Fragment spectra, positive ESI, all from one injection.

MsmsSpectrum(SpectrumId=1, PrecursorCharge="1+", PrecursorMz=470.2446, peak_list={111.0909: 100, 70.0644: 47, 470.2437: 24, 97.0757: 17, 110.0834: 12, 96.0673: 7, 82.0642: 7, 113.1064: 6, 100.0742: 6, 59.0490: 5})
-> Candidate ion formulas, none certain: C29H32N3O3+, score 0.14. Small ions: 113.1064 C6H13N2+, 111.0909 C6H11N2+, 97.0757 C5H9N2+, 70.0644 C4H8N+, 59.0490 C3H7O+. Often a marker: 70.0644 (proline immonium); isomers are possible. It comes off at 3.4 min.

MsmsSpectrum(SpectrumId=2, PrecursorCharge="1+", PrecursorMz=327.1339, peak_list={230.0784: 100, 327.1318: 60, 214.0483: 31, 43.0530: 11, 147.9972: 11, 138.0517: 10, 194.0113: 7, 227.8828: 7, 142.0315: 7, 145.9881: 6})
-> C16H20N2NaO4+; most likely C16H20N2O4 as [M+Na]+. No structure assigned. A better scan would help confirm this. It comes off at 3.6 min.
Fragment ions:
138.0517 C5H9NNaO2+
230.0784 C11H13NNaO3+ (loss of C5H7NO)
327.1318 C16H20N2NaO4+ (precursor)
Possible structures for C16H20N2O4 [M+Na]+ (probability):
CC(=O)NC(Cc1ccccc1)C(=O)N1CCCC1C(=O)O 0.07
CC(NC(=O)Cc1ccccc1)C(=O)N1CCCC1C(=O)O (in silico) 0.06
other 0.87

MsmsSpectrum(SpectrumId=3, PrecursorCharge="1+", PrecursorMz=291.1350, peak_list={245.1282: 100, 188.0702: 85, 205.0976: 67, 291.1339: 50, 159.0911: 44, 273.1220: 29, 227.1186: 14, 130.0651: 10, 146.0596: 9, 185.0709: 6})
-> C15H19N2O4+; most likely C15H18N2O4 as [M+H]+. No structure assigned. Class: Carboxylic acids and derivatives. It comes off at 3.5 min.
Fragment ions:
130.0651 C9H8N+
146.0596 C9H8NO+
159.0911 C10H11N2+
185.0709 C11H9N2O+
188.0702 C11H10NO2+
205.0976 C11H13N2O2+ (loss of C4H6O2)
227.1186 C14H15N2O+ (loss of CH2O2 + H2O)
245.1282 C14H17N2O2+ (loss of CH2O2)
273.1220 C15H17N2O3+ (loss of H2O)
291.1339 C15H19N2O4+ (precursor)
Possible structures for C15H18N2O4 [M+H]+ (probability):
3-hydroxybutyroyl tryptophan, CC(O)CC(=O)NC(Cc1c[nH]c2ccccc12)C(=O)O (in silico) 0.08
2-(2-hydroxybutanoylamino)-3-(1H-indol-3-yl)propanoic acid, CCC(O)C(=O)NC(Cc1c[nH]c2ccccc12)C(=O)O (in silico) 0.05
CCC(O)CC(=O)NC(Cc1c[nH]c2c1=CC=C=2)C(=O)O (in silico) 0.03
other 0.84

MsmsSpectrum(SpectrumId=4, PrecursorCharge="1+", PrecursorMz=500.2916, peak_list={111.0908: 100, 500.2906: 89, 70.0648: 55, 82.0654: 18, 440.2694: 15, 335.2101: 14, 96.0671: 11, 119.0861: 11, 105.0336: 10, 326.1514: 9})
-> Small ions: 119.0861 C9H11+, 111.0908 C6H11N2+, 82.0654 C5H8N+, 70.0648 C4H8N+. Often a marker: 70.0648 (proline immonium); isomers are possible. It comes off at 3.8 min.

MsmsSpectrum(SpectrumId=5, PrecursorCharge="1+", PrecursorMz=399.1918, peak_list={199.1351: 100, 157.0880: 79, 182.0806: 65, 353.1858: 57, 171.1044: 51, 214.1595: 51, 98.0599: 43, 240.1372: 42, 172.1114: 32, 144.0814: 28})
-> C22H27N2O5+; most likely C22H26N2O5 as [M+H]+. No structure assigned. It comes off at 3.9 min.
Fragment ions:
98.0599 C5H8NO+
144.0814 C10H10N+
157.0880 C11H11N+•
171.1044 C12H13N+•
172.1114 C12H14N+
182.0806 C9H12NO3+
199.1351 C14H17N+•
214.1595 C15H20N+
240.1372 C16H18NO+
353.1858 C21H25N2O3+ (loss of CH2O2)

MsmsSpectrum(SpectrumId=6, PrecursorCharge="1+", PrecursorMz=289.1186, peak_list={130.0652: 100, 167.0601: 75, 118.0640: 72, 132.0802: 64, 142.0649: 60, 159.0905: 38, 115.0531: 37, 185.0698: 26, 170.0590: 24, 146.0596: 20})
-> [M+H]+ of C15H16N2O4, probably 3-(1H-indol-3-yl)-2-(3-oxobutanoylamino)propanoic acid, CC(=O)CC(=O)NC(Cc1c[nH]c2ccccc12)C(=O)O. Class: Carboxylic acids and derivatives. It comes off at 3.8 min.
Fragment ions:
115.0531 C9H7+
118.0640 C8H8N+ (*c1c[nH]c2ccccc12)
130.0652 C9H8N+ indolylmethyl (quinolinium)
132.0802 C9H10N+ (*Cc1c[nH]c2ccccc12)
142.0649 C10H8N+
146.0596 C9H8NO+
159.0905 C10H11N2+ tryptophan immonium
167.0601 C11H7N2+
170.0590 C11H8NO+
185.0698 C11H9N2O+
Possible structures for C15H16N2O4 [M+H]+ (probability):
3-(1H-indol-3-yl)-2-(3-oxobutanoylamino)propanoic acid, CC(=O)CC(=O)NC(Cc1c[nH]c2ccccc12)C(=O)O 0.73
other 0.27

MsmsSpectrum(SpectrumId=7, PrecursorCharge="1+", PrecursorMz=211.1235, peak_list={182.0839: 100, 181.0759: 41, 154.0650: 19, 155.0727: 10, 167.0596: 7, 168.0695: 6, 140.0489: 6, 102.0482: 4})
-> Tentatively 1-propyl-9H-pyrido[3,4-b]indole, CCCc1nccc2c1[nH]c1ccccc12 (C14H14N2, [M+H]+). It comes off at 3.7 min.
Fragment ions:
140.0489 C10H6N+ (loss of C4H9N)
154.0650 C11H8N+ (loss of C3H7N)
167.0596 C11H7N2+ (loss of C3H8)
181.0759 C12H9N2+ (loss of C2H6)
182.0839 C12H10N2+•
Possible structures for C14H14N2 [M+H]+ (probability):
1-propyl-9H-pyrido[3,4-b]indole, CCCc1nccc2c1[nH]c1ccccc12 0.64
other 0.36

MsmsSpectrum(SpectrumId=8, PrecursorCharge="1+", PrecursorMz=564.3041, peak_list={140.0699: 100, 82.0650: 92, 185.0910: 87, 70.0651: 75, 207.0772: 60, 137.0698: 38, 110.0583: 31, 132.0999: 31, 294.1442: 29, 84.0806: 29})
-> C27H42N5O8+; most likely C27H41N5O8 as [M+H]+. No structure assigned. A better scan would help confirm this. It comes off at 3.6 min.
Fragment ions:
70.0651 C4H8N+
82.0650 C5H8N+
84.0806 C5H10N+
110.0583 C4H6N4+•
137.0698 C7H9N2O+
140.0699 C7H10NO2+
185.0910 C8H13N2O3+
207.0772 C10H11N2O3+
294.1442 C14H20N3O4+
Possible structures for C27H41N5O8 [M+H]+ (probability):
CCC(C)C1NC(=O)C2CCCCN2C(=O)C2CCCN2C(=O)CC(C(=O)O)NC(=O)C2CC(CCN2)OC1=O 0.19
other 0.81

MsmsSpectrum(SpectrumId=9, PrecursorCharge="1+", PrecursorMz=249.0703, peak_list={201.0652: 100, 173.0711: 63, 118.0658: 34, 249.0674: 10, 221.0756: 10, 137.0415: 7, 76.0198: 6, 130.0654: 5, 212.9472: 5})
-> C12H13N2O2S+; most likely C12H12N2O2S as [M+H]+. No structure assigned. It comes off at 3.8 min.
Fragment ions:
118.0658 C8H8N+
130.0654 C9H8N+
137.0415 C8H9S+
173.0711 C10H9N2O+ (loss of C2H4OS)
201.0652 C11H9N2O2+ (loss of CH4S)
249.0674 C12H13N2O2S+ (precursor)
Possible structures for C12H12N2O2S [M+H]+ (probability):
CSC1NC(=O)C(=Cc2ccccc2)NC1=O (in silico) 0.16
other 0.84

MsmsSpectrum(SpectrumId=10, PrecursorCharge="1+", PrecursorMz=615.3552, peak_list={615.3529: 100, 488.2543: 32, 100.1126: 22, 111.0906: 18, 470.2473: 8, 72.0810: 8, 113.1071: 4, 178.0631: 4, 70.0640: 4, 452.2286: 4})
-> Small ions: 113.1071 C6H13N2+, 100.1126 C6H14N+, 72.0810 C4H10N+, 70.0640 C4H8N+. It comes off at 3.4 min.

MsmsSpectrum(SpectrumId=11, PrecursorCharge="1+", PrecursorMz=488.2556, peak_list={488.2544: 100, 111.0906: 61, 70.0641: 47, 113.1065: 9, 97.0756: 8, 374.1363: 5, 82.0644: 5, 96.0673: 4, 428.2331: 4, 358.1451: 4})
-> Tentative composition C29H34N3O4+. It comes off at 3.7 min.
Fragment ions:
70.0641 C4H8N+
82.0644 C5H8N+
97.0756 C5H9N2+
111.0906 C6H11N2+
113.1065 C6H13N2+
374.1363 C23H20NO4+
428.2331 C27H30N3O2+ (loss of C2H4O2)
488.2544 C29H34N3O4+ (precursor)

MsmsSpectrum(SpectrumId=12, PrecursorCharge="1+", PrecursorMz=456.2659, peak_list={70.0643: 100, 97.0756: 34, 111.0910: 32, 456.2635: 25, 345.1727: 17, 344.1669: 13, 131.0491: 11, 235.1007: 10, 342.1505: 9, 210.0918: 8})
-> Small ions: 111.0910 C6H11N2+, 97.0756 C5H9N2+, 70.0643 C4H8N+. Often a marker: 70.0643 (proline immonium); isomers are possible. It comes off at 3.9 min.

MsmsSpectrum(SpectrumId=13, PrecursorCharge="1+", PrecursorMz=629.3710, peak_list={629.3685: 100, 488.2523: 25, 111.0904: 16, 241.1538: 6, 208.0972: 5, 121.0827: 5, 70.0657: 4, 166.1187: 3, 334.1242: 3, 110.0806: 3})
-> Small ions: 70.0657 C4H8N+. Often a marker: 70.0657 (proline immonium); isomers are possible. It comes off at 3.7 min.

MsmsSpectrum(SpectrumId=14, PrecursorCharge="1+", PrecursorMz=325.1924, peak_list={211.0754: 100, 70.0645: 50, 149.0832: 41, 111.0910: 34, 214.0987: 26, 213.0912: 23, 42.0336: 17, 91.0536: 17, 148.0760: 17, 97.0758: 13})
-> Candidate ion formulas, none certain: C20H25N2O2+, score 0.82. The first would be C20H24N2O2 as [M+H]+. Under C20H25N2O2+: peaks explained: 213.0912 C14H13O2+, 211.0754 C14H11O2+, 148.0760 C9H10NO+, 111.0910 C6H11N2+, 97.0758 C5H9N2+, 91.0536 C7H7+, 70.0645 C4H8N+, 42.0336 C2H4N+. It comes off at 3.5 min.

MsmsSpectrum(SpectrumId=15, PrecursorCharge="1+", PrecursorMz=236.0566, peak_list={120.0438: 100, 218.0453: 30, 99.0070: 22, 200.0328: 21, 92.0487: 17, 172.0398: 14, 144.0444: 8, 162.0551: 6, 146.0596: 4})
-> Tentatively 2-[[(E)-3-carboxyprop-2-enoyl]amino]benzoic acid, O=C(O)C=CC(=O)Nc1ccccc1C(=O)O (C11H9NO5, [M+H]+). Class: Benzene and substituted derivatives. It comes off at 4.0 min.
Fragment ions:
92.0487 C6H6N+
99.0070 C4H3O3+
120.0438 C7H6NO+
144.0444 C9H6NO+ (loss of C2H4O4)
146.0596 C9H8NO+ (loss of C2H2O4)
162.0551 C9H8NO2+ (loss of C2H2O3)
172.0398 C10H6NO2+ (loss of CH2O2 + H2O)
200.0328 C11H6NO3+ (loss of 2 H2O)
218.0453 C11H8NO4+ (loss of H2O)
Possible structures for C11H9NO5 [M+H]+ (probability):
2-[[(E)-3-carboxyprop-2-enoyl]amino]benzoic acid, O=C(O)C=CC(=O)Nc1ccccc1C(=O)O 0.68
other 0.32

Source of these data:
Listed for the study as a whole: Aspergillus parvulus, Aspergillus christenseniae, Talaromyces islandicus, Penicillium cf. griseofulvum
Mass spectrometer: 6545 Q-TOF LC/MS
Study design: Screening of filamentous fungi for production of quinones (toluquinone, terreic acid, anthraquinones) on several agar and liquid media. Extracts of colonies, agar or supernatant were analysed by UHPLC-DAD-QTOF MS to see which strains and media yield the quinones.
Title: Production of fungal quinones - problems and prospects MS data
